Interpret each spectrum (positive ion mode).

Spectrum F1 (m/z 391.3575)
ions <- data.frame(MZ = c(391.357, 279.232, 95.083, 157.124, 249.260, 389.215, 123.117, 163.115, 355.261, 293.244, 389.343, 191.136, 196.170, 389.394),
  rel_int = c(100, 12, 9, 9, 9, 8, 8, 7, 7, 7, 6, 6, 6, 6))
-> Tentative composition C26H47O2+. Possibly formed in the source. Observed at 5.6 min.

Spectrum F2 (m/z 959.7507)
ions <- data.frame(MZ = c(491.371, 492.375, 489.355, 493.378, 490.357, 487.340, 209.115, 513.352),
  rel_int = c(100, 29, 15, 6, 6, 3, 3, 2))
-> Tentative composition C56H104NaO10+. Confidence 0.78. Observed at 5.4 min.

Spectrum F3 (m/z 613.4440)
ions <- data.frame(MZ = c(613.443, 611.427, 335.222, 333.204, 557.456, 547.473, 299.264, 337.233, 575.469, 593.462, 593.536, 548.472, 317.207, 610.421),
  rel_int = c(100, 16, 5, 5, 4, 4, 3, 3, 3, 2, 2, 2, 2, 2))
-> Tentative composition C38H61O6+. A better scan would help confirm this. Observed at 5.4 min.

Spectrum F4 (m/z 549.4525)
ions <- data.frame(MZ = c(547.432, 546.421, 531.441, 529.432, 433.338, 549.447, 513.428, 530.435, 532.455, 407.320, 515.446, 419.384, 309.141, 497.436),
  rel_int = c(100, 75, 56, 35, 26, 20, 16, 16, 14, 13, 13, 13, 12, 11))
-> Tentative composition C34H61O5+. Observed at 5.8 min.

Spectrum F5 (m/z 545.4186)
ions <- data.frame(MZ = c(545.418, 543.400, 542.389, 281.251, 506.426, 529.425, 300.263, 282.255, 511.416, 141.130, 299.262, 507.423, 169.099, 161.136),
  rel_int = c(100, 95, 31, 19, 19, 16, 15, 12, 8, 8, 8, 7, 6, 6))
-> Ranked ion formulas (unconfirmed): C29H57N2O7+ (score 0.24, explains 79%). Observed at 5.6 min.

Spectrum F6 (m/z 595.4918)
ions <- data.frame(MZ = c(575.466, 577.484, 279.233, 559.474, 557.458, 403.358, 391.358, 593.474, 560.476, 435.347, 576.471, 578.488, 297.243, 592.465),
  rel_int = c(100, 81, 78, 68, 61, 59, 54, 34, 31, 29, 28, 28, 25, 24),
  assignment = c(NA, "C36H65O5+ loss of H2O", "C18H31O2+", "C36H63O4+ loss of 2 H2O", NA, "C27H47O2+", "C26H47O2+", NA, NA, "C27H47O4+", NA, NA, "C18H33O3+", NA))
-> Tentative composition C36H67O6+. Confidence 0.76. Observed at 5.7 min.

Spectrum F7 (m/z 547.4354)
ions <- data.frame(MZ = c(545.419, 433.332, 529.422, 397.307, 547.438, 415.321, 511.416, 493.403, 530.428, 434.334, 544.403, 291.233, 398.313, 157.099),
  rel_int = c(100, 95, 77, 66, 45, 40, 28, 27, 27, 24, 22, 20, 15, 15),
  assignment = c(NA, "C27H45O4+", "C34H57O4+ loss of H2O", NA, "C34H59O5+ (precursor)", "C27H43O3+", "C34H55O3+ loss of 2 H2O", "C34H53O2+ loss of 3 H2O", NA, NA, NA, "C19H31O2+", NA, NA))
-> Tentative composition C34H59O5+. A better scan would help confirm this. Confidence 0.80. Observed at 5.7 min.

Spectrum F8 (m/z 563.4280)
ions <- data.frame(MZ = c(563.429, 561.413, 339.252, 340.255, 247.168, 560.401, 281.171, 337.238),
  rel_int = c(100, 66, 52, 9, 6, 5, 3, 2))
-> Likely formula C32H60O6 ([M+Na]+, ion C32H60NaO6+). Observed at 5.4 min.

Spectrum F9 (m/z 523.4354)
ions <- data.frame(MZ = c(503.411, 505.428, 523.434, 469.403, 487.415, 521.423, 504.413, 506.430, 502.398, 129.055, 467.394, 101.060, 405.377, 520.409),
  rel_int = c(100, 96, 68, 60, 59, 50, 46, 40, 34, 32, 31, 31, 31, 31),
  assignment = c(NA, "C32H57O4+ loss of H2O", "C32H59O5+ (precursor)", "C32H53O2+ loss of 3 H2O", "C32H55O3+ loss of 2 H2O", NA, NA, NA, NA, "C6H9O3+", NA, "C5H9O2+", "C27H49O2+", NA))
-> Tentative composition C32H59O5+. Confidence 0.57. Observed at 5.6 min.

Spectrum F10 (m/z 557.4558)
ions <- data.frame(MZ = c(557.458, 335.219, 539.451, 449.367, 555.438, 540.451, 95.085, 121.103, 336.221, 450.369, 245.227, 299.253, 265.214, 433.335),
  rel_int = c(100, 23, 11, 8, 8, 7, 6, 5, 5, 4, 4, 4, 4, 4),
  assignment = c("C36H61O4+ (precursor)", "C20H31O4+", "C36H59O3+ loss of H2O", "C28H49O4+", NA, NA, "C7H11+", "C9H13+", NA, NA, "C18H29+", NA, "C17H29O2+", "C27H45O4+"))
-> The ion is C36H61O4+. A better scan would help confirm this. Confidence 0.93. Observed at 5.5 min.

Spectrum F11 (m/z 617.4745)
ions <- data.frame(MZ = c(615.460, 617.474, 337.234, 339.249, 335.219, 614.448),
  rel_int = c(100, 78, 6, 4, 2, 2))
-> Likely formula C36H66O6 ([M+Na]+, ion C36H66NaO6+). Observed at 5.7 min.

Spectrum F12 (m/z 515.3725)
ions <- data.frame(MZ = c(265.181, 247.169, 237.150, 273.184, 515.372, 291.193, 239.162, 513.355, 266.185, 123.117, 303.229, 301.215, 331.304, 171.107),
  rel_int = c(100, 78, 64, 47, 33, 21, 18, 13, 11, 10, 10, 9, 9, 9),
  assignment = c("C16H25O3+", "C16H23O2+", "C14H21O3+", "C18H25O2+", "C32H51O5+ (precursor)", "C18H27O3+", "C14H23O3+", NA, NA, "C9H15+", "C20H31O2+", "C20H29O2+", NA, NA))
-> Tentative composition C32H51O5+. This spectrum alone may not be enough to confirm it. Confidence 0.53. Observed at 5.6 min.

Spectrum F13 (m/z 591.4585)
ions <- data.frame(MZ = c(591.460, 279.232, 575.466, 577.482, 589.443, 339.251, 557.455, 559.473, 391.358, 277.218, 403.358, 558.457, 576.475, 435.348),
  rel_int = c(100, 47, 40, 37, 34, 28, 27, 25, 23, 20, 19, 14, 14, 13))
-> Tentative composition C36H63O6+. This ion alone may not settle the call. Observed at 5.7 min.

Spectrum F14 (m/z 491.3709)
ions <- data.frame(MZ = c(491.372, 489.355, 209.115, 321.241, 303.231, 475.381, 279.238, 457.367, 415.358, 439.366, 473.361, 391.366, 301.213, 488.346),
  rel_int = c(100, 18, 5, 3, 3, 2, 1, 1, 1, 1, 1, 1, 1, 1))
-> Likely formula C28H52O5 ([M+Na]+, ion C28H52NaO5+). Observed at 5.4 min.

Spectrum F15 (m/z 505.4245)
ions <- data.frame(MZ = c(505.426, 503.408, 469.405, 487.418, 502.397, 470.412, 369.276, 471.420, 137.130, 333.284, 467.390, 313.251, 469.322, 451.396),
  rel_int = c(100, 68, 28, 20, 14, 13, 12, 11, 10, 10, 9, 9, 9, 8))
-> Tentative composition C32H57O4+. Observed at 5.6 min.

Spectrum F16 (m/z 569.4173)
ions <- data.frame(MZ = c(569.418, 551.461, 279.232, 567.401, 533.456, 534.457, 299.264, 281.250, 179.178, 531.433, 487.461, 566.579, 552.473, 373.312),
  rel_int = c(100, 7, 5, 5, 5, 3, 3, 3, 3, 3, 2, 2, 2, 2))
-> Tentative composition C34H58NaO5+. This ion alone may not settle the call. Observed at 5.7 min.

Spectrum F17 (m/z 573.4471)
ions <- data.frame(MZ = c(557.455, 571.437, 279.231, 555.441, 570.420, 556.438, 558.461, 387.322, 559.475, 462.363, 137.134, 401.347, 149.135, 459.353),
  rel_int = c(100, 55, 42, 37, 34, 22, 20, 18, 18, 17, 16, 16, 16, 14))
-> Tentative composition C36H61O5+. A better scan would help confirm this. Observed at 5.6 min.

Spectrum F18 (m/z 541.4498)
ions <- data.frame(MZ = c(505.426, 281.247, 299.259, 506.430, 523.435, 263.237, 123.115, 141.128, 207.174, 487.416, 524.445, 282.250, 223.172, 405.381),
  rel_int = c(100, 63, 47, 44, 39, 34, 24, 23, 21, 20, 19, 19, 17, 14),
  assignment = c("C32H57O4+ loss of 2 H2O", "C18H33O2+", "C18H35O3+", NA, "C32H59O5+ loss of H2O", "C18H31O+", "C9H15+", "C9H17O+", "C14H23O+", "C32H55O3+ loss of 3 H2O", NA, NA, NA, NA))
-> Likely formula C32H60O6 ([M+H]+, ion C32H61O6+). Confidence 0.72. Observed at 5.6 min.

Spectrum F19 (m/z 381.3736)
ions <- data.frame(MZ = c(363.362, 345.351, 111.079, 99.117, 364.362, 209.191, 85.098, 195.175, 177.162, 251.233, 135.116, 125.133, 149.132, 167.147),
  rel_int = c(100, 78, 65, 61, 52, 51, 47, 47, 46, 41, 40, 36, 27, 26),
  assignment = c("C25H47O+ loss of H2O", "C25H45+ loss of 2 H2O", "C7H11O+", "C7H15+", NA, "C14H25O+", NA, "C13H23O+", "C13H21+", NA, "C10H15+", "C9H17+", "C11H17+", NA))
-> Tentative composition C25H49O2+. Confidence 0.63. Observed at 5.8 min.
Possible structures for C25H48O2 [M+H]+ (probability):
- 17-nonyl-oxacycloheptadecan-2-one, CCCCCCCCCC1CCCCCCCCCCCCCCC(=O)O1 (5%)
- 6-icosyloxan-2-one, CCCCCCCCCCCCCCCCCCCCC1CCCC(=O)O1 (4%)
- 18-octyl-oxacyclooctadecan-2-one, CCCCCCCCC1CCCCCCCCCCCCCCCC(=O)O1 (4%)
- other (87%)

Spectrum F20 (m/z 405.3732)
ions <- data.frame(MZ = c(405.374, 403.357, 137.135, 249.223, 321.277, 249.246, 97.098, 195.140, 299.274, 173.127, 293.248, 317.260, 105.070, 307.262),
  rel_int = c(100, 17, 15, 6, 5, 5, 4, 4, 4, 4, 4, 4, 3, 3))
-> Unassigned. Observed at 5.7 min.

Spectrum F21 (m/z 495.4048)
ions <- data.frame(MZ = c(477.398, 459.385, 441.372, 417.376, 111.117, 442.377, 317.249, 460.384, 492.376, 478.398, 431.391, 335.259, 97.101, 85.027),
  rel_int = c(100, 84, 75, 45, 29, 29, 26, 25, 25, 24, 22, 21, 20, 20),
  assignment = c("C30H53O4+ loss of H2O", "C30H51O3+ loss of 2 H2O", "C30H49O2+ loss of 3 H2O", "C28H49O2+ loss of C2H6O3", "C8H15+", NA, NA, NA, NA, NA, "C29H51O2+ loss of CH2O2 + H2O", "C21H35O3+", "C7H13+", "C4H5O2+"))
-> Tentative composition C30H55O5+. Confidence 0.88. Observed at 5.5 min.

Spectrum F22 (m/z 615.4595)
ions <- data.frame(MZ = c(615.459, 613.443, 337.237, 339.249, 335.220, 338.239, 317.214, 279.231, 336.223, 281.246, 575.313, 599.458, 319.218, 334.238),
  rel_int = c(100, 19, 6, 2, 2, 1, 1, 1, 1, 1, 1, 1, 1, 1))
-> Likely formula C36H64O6 ([M+Na]+, ion C36H64NaO6+). Observed at 5.6 min.

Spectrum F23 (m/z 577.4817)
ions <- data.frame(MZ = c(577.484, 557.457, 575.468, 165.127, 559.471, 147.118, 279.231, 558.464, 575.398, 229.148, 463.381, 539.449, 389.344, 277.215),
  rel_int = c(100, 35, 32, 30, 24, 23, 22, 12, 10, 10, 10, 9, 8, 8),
  assignment = c("C36H65O5+ (precursor)", NA, NA, "C11H17O+", "C36H63O4+ loss of H2O", "C11H15+", "C18H31O2+", NA, NA, NA, "C29H51O4+", NA, "C26H45O2+", "C18H29O2+"))
-> Tentative composition C36H65O5+. Confidence 0.83. Observed at 5.5 min.

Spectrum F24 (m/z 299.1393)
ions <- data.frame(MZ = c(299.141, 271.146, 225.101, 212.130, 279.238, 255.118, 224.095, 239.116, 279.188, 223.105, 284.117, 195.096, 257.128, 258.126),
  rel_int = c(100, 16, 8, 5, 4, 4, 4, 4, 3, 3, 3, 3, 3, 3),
  assignment = c("C17H19N2O3+ (precursor)", "C16H19N2O2+ loss of CO", "C14H13N2O+ loss of C3H6O2", NA, NA, NA, NA, "C15H15N2O+ loss of C2H4O2", NA, NA, NA, NA, "C15H17N2O2+ loss of C2H2O", NA))
-> Tentative composition C17H19N2O3+. Confidence 0.57. Observed at 5.7 min.

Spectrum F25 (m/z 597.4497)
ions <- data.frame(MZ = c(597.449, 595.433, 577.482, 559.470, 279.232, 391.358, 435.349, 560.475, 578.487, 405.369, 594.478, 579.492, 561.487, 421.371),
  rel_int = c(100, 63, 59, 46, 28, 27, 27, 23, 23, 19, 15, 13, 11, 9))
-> Tentative composition C36H62NaO5+. This ion alone may not settle the call. Observed at 5.8 min.

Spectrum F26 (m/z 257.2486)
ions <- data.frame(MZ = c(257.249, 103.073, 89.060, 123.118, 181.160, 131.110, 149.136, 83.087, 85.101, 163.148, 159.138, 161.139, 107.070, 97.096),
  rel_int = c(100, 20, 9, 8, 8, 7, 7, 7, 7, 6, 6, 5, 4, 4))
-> Tentative composition C16H33O2+. Observed at 5.4 min.

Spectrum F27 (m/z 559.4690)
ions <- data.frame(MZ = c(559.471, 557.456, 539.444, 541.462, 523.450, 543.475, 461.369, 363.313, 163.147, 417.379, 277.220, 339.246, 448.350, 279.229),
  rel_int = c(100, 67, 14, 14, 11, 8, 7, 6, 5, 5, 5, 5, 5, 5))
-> Tentative composition C36H63O4+. A better scan would help confirm this. Observed at 5.7 min.

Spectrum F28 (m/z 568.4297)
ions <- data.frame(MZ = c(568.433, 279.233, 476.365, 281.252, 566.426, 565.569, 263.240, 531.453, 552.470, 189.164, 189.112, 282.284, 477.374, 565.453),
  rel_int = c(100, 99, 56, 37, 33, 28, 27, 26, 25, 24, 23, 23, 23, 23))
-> Unassigned. Observed at 5.8 min.

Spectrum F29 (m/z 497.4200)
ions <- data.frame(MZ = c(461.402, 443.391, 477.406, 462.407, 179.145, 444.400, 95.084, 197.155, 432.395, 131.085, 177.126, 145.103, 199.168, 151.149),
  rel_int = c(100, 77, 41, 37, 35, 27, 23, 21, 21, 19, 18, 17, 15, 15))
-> Precursor loses 2 H2O to 461.402, 3 H2O to 443.391. By mass alone: 151.149 C11H19+. Observed at 5.7 min.

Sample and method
Sample origin: Homo sapiens
Mass spectrometer: maXis
Preparation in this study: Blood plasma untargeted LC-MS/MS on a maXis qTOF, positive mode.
Sample metadata: clinical group: before antibiotics; material: blood plasma; treatment: probe drugs (omeprazole, dextromethorphan, caffeine, midazolam); method: LC-MS/MS positive mode maXis; time: 480 min after dosing
Project: INN - Drug Metabolism Blood
